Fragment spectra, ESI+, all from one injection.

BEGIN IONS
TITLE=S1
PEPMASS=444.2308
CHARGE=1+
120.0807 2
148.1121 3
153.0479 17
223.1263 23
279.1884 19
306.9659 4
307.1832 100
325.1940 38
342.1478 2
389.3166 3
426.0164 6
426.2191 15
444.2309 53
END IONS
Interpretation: Neutral losses: H2O to 426.2191. Ranked ion formulas (unconfirmed): C24H34N3O3S+ (score 0.30, explains 79%). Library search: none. tR 4.7 min.

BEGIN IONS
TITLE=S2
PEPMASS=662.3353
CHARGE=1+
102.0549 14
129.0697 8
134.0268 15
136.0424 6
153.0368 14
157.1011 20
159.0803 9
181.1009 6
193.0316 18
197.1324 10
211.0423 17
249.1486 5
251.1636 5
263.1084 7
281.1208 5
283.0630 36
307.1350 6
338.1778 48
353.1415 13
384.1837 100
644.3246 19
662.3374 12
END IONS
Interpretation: Neutral losses: H2O to 644.3246. By mass alone: 157.1011 C12H13+, 129.0697 C10H9+, 102.0549 C4H8NO2+. Ranked ion formulas (unconfirmed): C35H52NO9S+ (score 0.24, explains 97%). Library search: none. tR 4.7 min.

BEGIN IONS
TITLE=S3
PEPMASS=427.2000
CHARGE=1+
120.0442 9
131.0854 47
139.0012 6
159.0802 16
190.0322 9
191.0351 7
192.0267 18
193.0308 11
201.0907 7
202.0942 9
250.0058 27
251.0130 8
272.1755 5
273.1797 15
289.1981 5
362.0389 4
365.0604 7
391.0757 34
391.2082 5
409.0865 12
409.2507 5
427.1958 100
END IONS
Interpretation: By mass alone: 131.0854 C10H11+. No confident formula. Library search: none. tR 4.7 min.

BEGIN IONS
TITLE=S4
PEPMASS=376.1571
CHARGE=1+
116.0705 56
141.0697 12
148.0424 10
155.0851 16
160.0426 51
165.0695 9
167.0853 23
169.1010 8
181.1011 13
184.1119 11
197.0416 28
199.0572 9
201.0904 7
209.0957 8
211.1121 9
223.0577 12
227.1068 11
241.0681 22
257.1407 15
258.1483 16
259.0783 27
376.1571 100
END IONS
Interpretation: Ranked ion formulas (unconfirmed): C20H26NO4S+ (score 0.80, explains 96%). The first would be C20H25NO4S as [M+H]+. If C20H26NO4S+: fragments: 259.0783 C15H15O2S+, 258.1483 C16H20NO2+, 241.0681 C15H13OS+, 227.1068 C15H15O2+, 211.1121 C15H15O+, 209.0957 C15H13O+, 201.0904 C13H13O2+, 199.0572 C13H11S+, 197.0416 C13H9S+, 184.1119 C13H14N+, 181.1011 C14H13+, 169.1010 C13H13+, 167.0853 C13H11+, 165.0695 C13H9+, 160.0426 C6H10NO2S+, 155.0851 C12H11+, 148.0424 C5H10NO2S+, 141.0697 C11H9+, 116.0705 C5H10NO2+. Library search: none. tR 4.7 min.

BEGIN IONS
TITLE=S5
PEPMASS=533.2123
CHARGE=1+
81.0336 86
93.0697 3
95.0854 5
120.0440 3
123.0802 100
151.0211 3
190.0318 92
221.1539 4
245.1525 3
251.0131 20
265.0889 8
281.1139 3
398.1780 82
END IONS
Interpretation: By mass alone: 123.0802 C8H11O+, 95.0854 C7H11+, 81.0336 C5H5O+. No confident formula. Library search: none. tR 4.7 min.

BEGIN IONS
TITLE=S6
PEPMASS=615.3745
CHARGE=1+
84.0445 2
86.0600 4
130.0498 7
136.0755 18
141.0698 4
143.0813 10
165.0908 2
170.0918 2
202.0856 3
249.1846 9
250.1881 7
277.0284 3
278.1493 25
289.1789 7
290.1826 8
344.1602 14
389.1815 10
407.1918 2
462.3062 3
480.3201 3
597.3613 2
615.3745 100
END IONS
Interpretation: By mass alone: 170.0918 C7H12N3O2+, 143.0813 C6H11N2O2+, 141.0698 C11H9+, 136.0755 C8H10NO+, 130.0498 C5H8NO3+, 86.0600 C4H8NO+, 84.0445 C4H6NO+. Ranked ion formulas (unconfirmed): C33H51N4O7+ (score 0.13, explains 94%). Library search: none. tR 4.8 min.

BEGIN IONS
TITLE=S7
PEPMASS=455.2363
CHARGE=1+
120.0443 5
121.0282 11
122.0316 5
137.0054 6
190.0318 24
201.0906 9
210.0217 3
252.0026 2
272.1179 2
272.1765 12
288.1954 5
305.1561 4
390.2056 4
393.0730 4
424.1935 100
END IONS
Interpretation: Neutral losses: CH5N to 424.1935. Ranked ion formulas (unconfirmed): C26H35N2O3S+ (score 0.68, explains 82%). The first would be C26H34N2O3S as [M+H]+. If C26H35N2O3S+: assigned ions: 424.1935 C25H30NO3S+, 305.1561 C18H25O2S+, 288.1954 C18H26NO2+, 201.0906 C13H13O2+, 190.0318 C10H8NOS+, 137.0054 C7H5OS+, 121.0282 C7H5O2+, 120.0443 C7H6NO+. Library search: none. tR 4.8 min.

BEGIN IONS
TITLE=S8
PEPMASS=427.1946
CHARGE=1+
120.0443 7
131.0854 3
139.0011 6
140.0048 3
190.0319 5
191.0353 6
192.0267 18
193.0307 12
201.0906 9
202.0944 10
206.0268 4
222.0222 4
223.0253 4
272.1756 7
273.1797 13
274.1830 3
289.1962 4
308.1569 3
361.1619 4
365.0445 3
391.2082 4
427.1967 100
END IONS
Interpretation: By mass alone: 131.0854 C10H11+. No confident formula. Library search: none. tR 4.8 min.

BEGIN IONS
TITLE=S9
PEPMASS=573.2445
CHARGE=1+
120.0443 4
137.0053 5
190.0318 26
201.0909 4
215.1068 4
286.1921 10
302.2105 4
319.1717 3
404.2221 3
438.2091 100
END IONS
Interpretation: Ranked ion formulas (unconfirmed): C30H41N2O5S2+ (score 0.20, explains 100%). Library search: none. tR 4.8 min.

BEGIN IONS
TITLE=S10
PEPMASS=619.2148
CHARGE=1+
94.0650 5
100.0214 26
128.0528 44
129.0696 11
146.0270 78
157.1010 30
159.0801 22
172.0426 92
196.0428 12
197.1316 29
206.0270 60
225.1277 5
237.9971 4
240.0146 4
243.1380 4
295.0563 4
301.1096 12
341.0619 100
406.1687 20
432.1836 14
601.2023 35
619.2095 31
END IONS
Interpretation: Neutral losses: H2O to 601.2023. By mass alone: 157.1010 C12H13+, 129.0696 C10H9+, 94.0650 C6H8N+. Ranked ion formulas (unconfirmed): C30H39N2O8S2+ (score 0.23, explains 100%). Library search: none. tR 4.8 min.

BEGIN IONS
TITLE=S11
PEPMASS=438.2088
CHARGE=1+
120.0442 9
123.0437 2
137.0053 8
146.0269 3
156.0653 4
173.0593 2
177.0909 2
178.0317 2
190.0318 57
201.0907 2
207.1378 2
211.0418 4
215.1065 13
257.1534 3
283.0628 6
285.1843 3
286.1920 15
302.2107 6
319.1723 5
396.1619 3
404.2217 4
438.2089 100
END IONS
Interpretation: By mass alone: 156.0653 C7H10NO3+. Ranked ion formulas (unconfirmed): C26H32NO3S+ (score 0.18, explains 95%). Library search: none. tR 4.8 min.

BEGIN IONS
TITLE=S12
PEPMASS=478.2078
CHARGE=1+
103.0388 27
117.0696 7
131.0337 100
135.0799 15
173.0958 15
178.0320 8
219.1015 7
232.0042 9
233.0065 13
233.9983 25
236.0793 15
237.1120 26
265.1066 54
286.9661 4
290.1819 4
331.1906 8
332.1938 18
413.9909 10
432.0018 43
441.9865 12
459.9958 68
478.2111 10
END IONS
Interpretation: By mass alone: 135.0799 C9H11O+, 131.0337 C5H7O4+, 117.0696 C9H9+, 103.0388 C4H7O3+. No confident formula. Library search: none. tR 4.9 min.

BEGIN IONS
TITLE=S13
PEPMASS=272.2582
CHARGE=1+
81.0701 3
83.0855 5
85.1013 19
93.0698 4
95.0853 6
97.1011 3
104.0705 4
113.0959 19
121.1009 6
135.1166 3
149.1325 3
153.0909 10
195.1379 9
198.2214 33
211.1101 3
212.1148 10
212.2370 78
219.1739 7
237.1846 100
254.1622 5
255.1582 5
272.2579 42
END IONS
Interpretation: Likely formula C16H33NO2 ([M+H]+, ion C16H34NO2+). tR 4.9 min.
Peaks: 83.0855 C6H11+ | 85.1013 C6H13+ | 95.0853 C7H11+ | 113.0959 C7H13O+ | 121.1009 C9H13+ | 198.2214 C13H28N+ (C3H6O2 lost) | 212.2370 C14H30N+ (C2H4O2 lost) | 272.2579 C16H34NO2+ precursor

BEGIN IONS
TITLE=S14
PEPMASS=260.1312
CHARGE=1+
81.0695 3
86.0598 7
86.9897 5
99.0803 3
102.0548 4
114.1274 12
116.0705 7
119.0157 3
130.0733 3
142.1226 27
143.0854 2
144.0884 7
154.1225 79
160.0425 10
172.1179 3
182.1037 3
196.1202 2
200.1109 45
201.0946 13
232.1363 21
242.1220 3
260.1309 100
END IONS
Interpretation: Likely formula C12H21NO3S ([M+H]+, ion C12H22NO3S+). tR 4.9 min.
Peaks: 86.0598 C4H8NO+ | 86.9897 C3H3OS+ | 102.0548 C4H8NO2+ | 114.1274 C7H16N+ | 116.0705 C5H10NO2+ | 119.0157 C4H7O2S+ | 142.1226 C8H16NO+ | 154.1225 C9H16NO+ | 160.0425 C6H10NO2S+ | 200.1109 C10H18NOS+ (C2H4O2 lost) | 201.0946 C10H17O2S+ (C2H5NO lost) | 232.1363 C11H22NO2S+ (CO lost) | 260.1309 C12H22NO3S+ precursor

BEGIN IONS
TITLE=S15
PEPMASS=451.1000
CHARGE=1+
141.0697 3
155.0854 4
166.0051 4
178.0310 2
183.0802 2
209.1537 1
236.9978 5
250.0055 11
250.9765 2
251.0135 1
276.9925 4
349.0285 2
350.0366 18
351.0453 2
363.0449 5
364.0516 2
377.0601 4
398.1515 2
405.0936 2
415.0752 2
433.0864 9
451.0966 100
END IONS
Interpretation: Best ion formula, uncertain: C20H23N2O6S2+. Another ion of the same compound would help confirm this. tR 4.9 min.

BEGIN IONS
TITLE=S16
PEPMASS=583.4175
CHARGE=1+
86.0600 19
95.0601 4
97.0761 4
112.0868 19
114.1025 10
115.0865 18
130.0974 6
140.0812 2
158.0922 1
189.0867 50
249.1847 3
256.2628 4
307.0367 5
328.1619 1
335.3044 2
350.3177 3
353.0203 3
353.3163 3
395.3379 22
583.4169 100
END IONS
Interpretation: Best ion formula, uncertain: C29H55N6O6+. tR 4.9 min.
Peaks: 86.0600 C4H8NO+ | 95.0601 C5H7N2+ | 97.0761 C5H9N2+ | 112.0868 C5H10N3+ | 114.1025 C5H12N3+ | 115.0865 C5H11N2O+ | 130.0974 C5H12N3O+ | 140.0812 C6H10N3O+ | 189.0867 C7H13N2O4+ | 249.1847 C16H25O2+ | 256.2628 C16H34NO+ | 335.3044 C21H39N2O+ | 353.3163 C21H41N2O2+ | 395.3379 C22H43N4O2+ | 583.4169 C29H55N6O6+ precursor

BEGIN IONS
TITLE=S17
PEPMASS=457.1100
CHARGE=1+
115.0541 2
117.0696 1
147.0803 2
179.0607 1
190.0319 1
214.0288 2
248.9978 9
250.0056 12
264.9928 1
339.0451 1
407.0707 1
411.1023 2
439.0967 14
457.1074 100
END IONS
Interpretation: By mass alone: 117.0696 C9H9+, 115.0541 C9H7+. Ranked ion formulas (unconfirmed): C19H20ClF2N4O5+ (score 0.09, explains 100%). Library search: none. tR 4.9 min.

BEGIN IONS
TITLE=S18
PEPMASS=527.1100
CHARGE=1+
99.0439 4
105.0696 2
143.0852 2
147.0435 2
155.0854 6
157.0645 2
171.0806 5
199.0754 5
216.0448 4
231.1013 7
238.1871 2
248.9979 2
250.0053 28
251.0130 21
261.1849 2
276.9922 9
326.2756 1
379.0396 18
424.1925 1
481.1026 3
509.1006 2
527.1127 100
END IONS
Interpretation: By mass alone: 155.0854 C12H11+, 143.0852 C11H11+, 105.0696 C8H9+, 99.0439 C5H7O2+. No confident formula. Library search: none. tR 5.0 min.

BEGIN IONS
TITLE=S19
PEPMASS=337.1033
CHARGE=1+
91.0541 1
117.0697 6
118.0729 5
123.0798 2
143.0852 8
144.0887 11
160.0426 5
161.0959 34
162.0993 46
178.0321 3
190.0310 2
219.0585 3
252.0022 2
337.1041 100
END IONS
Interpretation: Ranked ion formulas (unconfirmed): C15H17N2O7+ (score 0.79, explains 66%). The first would be C15H16N2O7 as [M+H]+. If C15H17N2O7+: peaks explained: 161.0959 C11H13O+, 143.0852 C11H11+, 117.0697 C9H9+. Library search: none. tR 5.0 min.

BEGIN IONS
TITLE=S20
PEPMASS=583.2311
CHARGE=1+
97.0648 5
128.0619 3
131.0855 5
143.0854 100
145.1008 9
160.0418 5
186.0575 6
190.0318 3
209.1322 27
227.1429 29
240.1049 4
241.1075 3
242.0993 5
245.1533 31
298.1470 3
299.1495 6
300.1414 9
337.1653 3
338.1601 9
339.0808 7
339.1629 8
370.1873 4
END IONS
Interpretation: By mass alone: 145.1008 C11H13+, 143.0854 C11H11+, 131.0855 C10H11+. No confident formula. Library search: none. tR 5.0 min.

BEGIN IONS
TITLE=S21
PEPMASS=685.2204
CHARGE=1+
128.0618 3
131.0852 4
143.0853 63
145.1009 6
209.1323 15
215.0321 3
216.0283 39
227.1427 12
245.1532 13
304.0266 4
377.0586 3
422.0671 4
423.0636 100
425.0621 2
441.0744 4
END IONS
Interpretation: By mass alone: 145.1009 C11H13+, 143.0853 C11H11+. Ranked ion formulas (unconfirmed): C28H37N4O16+ (score 0.18, explains 98%). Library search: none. tR 5.0 min.

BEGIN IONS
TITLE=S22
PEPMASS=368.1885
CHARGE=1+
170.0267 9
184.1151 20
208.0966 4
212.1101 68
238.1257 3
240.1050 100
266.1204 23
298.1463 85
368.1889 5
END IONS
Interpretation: Likely formula C19H29NO4S ([M+H]+, ion C19H30NO4S+). tR 5.0 min.
Peaks: 170.0267 C7H8NO2S+ | 184.1151 C10H18NS+ | 212.1101 C11H18NOS+ | 240.1050 C12H18NO2S+ | 266.1204 C14H20NO2S+ | 298.1463 C15H24NO3S+ (C4H6O lost) | 368.1889 C19H30NO4S+ precursor

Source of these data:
Organism or sample type: Pseudomonas
Mass spectrometer: Q Exactive
Preparation in this study: Crude Pseudomonas extract fractionated by SPE (20-100%) and numbered chromatographic fractions; LC-MS/MS on a Q Exactive.
Fraction: 16
Study: Fractions Pseudomonas
Keywords: Bioactivity guided fractionation
